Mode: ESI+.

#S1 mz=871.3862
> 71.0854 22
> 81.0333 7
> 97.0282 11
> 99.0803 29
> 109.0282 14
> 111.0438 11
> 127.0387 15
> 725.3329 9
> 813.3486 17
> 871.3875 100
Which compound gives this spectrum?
By mass alone: 127.0387 C6H7O3+, 111.0438 C6H7O2+, 109.0282 C6H5O2+, 99.0803 C6H11O+, 97.0282 C5H5O2+, 81.0333 C5H5O+, 71.0854 C5H11+. No formula scored well. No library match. tR 432 s.

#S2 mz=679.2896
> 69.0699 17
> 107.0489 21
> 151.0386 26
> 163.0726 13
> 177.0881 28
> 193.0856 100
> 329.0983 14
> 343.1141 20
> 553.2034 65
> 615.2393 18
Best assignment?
By mass alone: 107.0489 C7H7O+, 69.0699 C5H9+. No formula scored well. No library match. tR 360 s.

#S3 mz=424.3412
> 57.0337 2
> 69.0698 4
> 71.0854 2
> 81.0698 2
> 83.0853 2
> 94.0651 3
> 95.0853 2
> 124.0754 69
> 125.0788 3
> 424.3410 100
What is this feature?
Ion formula probably C25H46NO4+. Another ion of the same compound would help confirm this. (p = 0.81). tR 386 s.
Peak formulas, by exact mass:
m/z 424.3410 precursor
m/z 124.0754 C7H10NO+
m/z 69.0698 C5H9+

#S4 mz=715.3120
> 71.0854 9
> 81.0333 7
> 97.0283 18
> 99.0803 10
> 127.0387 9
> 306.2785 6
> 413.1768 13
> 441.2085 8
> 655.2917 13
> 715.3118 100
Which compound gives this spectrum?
Neutral losses: C2H4O2 to 655.2917. By mass alone: 127.0387 C6H7O3+, 99.0803 C6H11O+, 97.0283 C5H5O2+, 81.0333 C5H5O+, 71.0854 C5H11+. No formula scored well. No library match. tR 393 s.

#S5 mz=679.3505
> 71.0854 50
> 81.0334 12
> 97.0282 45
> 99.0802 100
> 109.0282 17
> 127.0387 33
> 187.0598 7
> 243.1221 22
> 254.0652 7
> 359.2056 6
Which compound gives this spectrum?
Ion formula probably C32H55O15+. Another ion of the same compound would help confirm this. (p = 0.76). tR 392 s.
Peak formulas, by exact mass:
m/z 359.2056 C18H31O7+
m/z 243.1221 C12H19O5+
m/z 187.0598 C8H11O5+
m/z 127.0387 C6H7O3+
m/z 109.0282 C6H5O2+
m/z 99.0802 C6H11O+
m/z 97.0282 C5H5O2+
m/z 81.0334 C5H5O+
m/z 71.0854 C5H11+

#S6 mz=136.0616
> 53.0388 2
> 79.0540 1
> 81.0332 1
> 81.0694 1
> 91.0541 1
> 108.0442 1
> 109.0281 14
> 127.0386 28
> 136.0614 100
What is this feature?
Ion formula probably C5H6N5+. tR 530 s.

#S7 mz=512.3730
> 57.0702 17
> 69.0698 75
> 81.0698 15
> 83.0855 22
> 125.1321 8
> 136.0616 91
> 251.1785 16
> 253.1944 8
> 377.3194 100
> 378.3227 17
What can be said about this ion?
By mass alone: 136.0616 C5H6N5+, 125.1321 C9H17+, 83.0855 C6H11+, 81.0698 C6H9+, 69.0698 C5H9+, 57.0702 C4H9+. Possible markers: 136.0616 (protonated adenine). No formula scored well. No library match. tR 688 s.

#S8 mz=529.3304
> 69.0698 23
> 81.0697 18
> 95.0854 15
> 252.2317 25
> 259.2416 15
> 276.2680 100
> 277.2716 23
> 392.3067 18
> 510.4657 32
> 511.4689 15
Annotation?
By mass alone: 95.0854 C7H11+, 81.0697 C6H9+, 69.0698 C5H9+. No formula scored well. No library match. tR 568 s.

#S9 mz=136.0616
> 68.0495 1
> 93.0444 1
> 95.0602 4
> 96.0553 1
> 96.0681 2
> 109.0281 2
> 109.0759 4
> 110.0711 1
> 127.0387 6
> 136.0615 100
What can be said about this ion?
Ion formula probably C5H6N5+. tR 622 s.

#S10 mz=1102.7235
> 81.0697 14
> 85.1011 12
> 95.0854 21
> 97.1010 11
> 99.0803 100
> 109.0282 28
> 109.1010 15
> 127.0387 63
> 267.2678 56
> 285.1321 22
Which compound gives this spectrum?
By mass alone: 127.0387 C6H7O3+, 109.1010 C8H13+, 109.0282 C6H5O2+, 99.0803 C6H11O+, 97.1010 C7H13+, 95.0854 C7H11+, 85.1011 C6H13+, 81.0697 C6H9+. No formula scored well. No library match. tR 703 s.

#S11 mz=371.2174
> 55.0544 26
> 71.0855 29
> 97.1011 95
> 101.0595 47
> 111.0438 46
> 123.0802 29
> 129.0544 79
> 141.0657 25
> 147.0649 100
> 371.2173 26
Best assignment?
Ion formula probably C18H31N2O6+. Another ion of the same compound would help confirm this. (p = 0.56). tR 744 s.
Peak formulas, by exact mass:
m/z 371.2173 precursor
m/z 147.0649 C6H11O4+
m/z 141.0657 C6H9N2O2+
m/z 129.0544 C6H9O3+
m/z 123.0802 C8H11O+
m/z 111.0438 C6H7O2+
m/z 101.0595 C5H9O2+
m/z 97.1011 C7H13+
m/z 71.0855 C5H11+
m/z 55.0544 C4H7+

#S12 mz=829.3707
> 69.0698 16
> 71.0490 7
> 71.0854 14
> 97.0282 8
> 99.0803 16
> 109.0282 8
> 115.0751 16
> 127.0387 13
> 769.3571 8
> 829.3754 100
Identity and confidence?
By mass alone: 127.0387 C6H7O3+, 115.0751 C6H11O2+, 109.0282 C6H5O2+, 99.0803 C6H11O+, 97.0282 C5H5O2+, 71.0854 C5H11+, 71.0490 C4H7O+, 69.0698 C5H9+. No formula scored well. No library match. tR 406 s.

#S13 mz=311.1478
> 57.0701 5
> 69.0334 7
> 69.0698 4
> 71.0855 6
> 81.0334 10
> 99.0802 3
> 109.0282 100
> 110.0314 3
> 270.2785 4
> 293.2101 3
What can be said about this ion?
Formula candidates: C16H23O6+ (score 0.72, explains 85%). If right, neutral C16H22O6, [M+H]+. Assuming C16H23O6+: fragment formulas: 109.0282 C6H5O2+, 81.0334 C5H5O+, 71.0855 C5H11+, 69.0334 C4H5O+, 57.0701 C4H9+. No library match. tR 503 s.

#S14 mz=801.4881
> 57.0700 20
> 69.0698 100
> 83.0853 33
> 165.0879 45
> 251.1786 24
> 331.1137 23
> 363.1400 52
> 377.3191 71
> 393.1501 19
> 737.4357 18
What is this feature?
By mass alone: 83.0853 C6H11+, 69.0698 C5H9+, 57.0700 C4H9+. No formula scored well. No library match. tR 625 s.

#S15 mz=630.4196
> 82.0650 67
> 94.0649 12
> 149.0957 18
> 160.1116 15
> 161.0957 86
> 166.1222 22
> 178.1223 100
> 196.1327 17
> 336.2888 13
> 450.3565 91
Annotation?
Ion formula probably C33H60NO10+. (p = 0.83). tR 397 s.
Peak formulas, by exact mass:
m/z 450.3565 C27H48NO4+
m/z 336.2888 C21H38NO2+
m/z 196.1327 C11H18NO2+
m/z 178.1223 C11H16NO+
m/z 166.1222 C10H16NO+
m/z 161.0957 C11H13O+
m/z 160.1116 C11H14N+
m/z 149.0957 C10H13O+
m/z 94.0649 C6H8N+
m/z 82.0650 C5H8N+

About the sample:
Organism: Alternaria
Acquired on: Q Exactive
Run details: material: fungal culture extract; time: 3 weeks; extract: ethyl acetate; method: C18 reverse phase, positive ESI, Q Exactive
Data set: Chemical and Genetic Fungal Diversity
